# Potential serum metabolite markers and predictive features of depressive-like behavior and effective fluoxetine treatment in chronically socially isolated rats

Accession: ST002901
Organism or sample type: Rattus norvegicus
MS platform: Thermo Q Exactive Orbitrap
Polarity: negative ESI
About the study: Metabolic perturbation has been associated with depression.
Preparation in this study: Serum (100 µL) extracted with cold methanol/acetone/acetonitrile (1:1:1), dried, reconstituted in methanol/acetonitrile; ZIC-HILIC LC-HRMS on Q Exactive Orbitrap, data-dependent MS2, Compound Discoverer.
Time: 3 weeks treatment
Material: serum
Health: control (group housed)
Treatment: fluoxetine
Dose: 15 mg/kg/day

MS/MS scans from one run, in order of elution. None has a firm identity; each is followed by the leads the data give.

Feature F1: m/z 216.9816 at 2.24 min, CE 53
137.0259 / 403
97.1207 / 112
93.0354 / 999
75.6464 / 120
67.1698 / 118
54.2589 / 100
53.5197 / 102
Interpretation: Best ion formula, uncertain: C7H5O6S-. This scan alone may not settle the call.
Annotated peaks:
- 93.0354: C6H5O-

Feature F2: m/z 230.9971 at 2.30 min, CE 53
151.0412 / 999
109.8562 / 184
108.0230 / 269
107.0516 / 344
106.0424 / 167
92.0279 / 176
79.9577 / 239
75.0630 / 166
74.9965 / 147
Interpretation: Ion C8H7O6S-, likely [M-H]- of C8H8O6S; structure open.
Structure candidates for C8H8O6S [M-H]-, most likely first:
- COc1ccc(C(=O)OS(=O)(=O)O)cc1 (in silico), p=0.15
- methyl-4-hydroxybenzoate O-sulfate, COC(=O)c1ccc(OS(=O)(=O)O)cc1, p=0.09
- not listed, p=0.76
Annotated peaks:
- 92.0279: C6H4O-•
- 106.0424: C7H6O-•
- 151.0412: C8H7O3- (loss of SO3)

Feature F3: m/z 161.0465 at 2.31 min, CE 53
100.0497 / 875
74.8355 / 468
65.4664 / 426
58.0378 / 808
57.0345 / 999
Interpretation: Best ion formula, uncertain: C6H9O5-. Some main peaks are unassigned, so the spectrum may be mixed.
